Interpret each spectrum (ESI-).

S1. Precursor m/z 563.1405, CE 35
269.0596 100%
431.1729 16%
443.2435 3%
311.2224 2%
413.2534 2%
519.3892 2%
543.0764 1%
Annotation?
Formula candidates: C26H27O14-, score 0.89. If right, neutral C26H28O14, [M-H]-. tR 67.1 min.

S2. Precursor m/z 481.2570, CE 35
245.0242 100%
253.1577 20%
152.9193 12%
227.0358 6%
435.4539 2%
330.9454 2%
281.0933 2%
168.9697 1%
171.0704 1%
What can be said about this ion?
Tentative composition C22H42O9P-. tR 66.8 min.

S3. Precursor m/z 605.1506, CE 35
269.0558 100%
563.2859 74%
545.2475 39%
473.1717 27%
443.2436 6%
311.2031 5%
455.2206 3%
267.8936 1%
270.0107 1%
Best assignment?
Ion formula C28H29O15-; adduct and structure open. A better scan would help confirm this. Much of the strong signal is not assigned to this ion. tR 67.2 min.

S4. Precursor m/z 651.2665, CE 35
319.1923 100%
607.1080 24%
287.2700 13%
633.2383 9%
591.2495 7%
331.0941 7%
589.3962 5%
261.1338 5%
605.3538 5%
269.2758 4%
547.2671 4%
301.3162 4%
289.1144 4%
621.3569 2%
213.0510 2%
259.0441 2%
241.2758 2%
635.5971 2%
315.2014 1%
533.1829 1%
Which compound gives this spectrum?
Tentative composition C32H43O14-. A better scan would help confirm this. (p = 0.78). tR 66.0 min.
Annotated peaks: 261.1338 C12H21O6- | 319.1923 C19H27O4-

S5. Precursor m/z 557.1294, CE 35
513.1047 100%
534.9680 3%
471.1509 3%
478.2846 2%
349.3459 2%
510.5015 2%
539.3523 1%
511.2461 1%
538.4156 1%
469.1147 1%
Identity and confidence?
Formula candidates: C27H25O13-, score 0.83. If right, neutral C27H26O13, [M-H]-. tR 66.3 min.

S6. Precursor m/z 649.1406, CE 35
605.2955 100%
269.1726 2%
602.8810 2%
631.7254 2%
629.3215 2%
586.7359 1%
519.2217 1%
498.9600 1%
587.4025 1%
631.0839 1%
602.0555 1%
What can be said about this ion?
Tentative composition C29H29O17-. A better scan would help confirm this. Much of the strong signal is not assigned to this ion. tR 67.8 min.

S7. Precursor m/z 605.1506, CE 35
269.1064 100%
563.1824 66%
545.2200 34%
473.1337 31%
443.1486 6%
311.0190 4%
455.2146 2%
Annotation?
Tentative composition C28H29O15-. A better scan would help confirm this. Much of the strong signal is not assigned to this ion. tR 67.8 min.

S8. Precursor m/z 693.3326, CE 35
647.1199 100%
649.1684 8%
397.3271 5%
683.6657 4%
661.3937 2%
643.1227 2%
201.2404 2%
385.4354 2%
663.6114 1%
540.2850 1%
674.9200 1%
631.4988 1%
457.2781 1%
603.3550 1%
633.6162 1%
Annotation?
Tentative composition C32H53O16-. A better scan would help confirm this. Much of the strong signal is not assigned to this ion. tR 66.8 min.

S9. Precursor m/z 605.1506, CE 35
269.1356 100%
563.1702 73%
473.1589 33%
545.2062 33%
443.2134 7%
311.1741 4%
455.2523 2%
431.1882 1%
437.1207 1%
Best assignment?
Tentative composition C28H29O15-. A better scan would help confirm this. Much of the strong signal is not assigned to this ion. tR 66.3 min.

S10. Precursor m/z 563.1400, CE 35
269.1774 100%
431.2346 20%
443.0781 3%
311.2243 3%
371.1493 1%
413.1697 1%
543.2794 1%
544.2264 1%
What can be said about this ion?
Ion formula C26H27O14-; adduct and structure open. A better scan would help confirm this. tR 66.2 min.

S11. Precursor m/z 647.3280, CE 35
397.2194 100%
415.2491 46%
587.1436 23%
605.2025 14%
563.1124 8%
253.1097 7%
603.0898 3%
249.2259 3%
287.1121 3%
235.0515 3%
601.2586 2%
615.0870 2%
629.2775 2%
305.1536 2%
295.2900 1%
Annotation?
Tentative composition C31H51O14-. Another ion of the same compound would help confirm this. tR 66.9 min.

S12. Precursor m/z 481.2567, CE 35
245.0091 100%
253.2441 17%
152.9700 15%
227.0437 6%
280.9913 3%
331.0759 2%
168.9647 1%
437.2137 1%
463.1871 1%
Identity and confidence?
Tentative composition C22H42O9P-. A better scan would help confirm this. tR 66.4 min.

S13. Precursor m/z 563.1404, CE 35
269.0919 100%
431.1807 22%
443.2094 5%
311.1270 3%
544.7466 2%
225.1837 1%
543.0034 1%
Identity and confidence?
Tentative composition C26H27O14-. A better scan would help confirm this. Much of the strong signal is not assigned to this ion. tR 66.7 min.

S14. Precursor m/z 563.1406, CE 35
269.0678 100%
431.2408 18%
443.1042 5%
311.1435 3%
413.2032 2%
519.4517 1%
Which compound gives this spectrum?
Tentative composition C26H27O14-. A better scan would help confirm this. (p = 0.71). tR 67.6 min.
Candidates for C25H26O12 [M+HCOO]-, with the chance of each: 6'-Malonyl-3-Glu Medicarpin (NMR), COc1ccc2c(c1)OC1c3ccc(OC4OC(COC(=O)CC(=O)O)C(O)C(O)C4O)cc3OCC21: 0.19 | something else: 0.81
Annotated peaks: 269.0678 C12H13O7-

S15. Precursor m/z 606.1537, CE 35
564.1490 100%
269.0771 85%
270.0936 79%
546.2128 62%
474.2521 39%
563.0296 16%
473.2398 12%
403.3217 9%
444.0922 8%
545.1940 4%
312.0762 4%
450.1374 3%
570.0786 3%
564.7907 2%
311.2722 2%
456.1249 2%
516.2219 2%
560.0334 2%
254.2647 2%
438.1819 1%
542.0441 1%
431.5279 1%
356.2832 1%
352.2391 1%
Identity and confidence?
Tentative composition C28H29O15-. The selected precursor is its M+1 isotope peak. tR 68.0 min.

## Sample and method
Listed for the study as a whole: Petroselinum crispum, blank sample
Mass spectrometer: LTQ-FT (Thermo Fisher Scientific)
Sample: organism: Petroselinum crispum; cultivar: Paramount; treatment: greenhouse grown
Data set: LC-MS analysis of parsley
Accession: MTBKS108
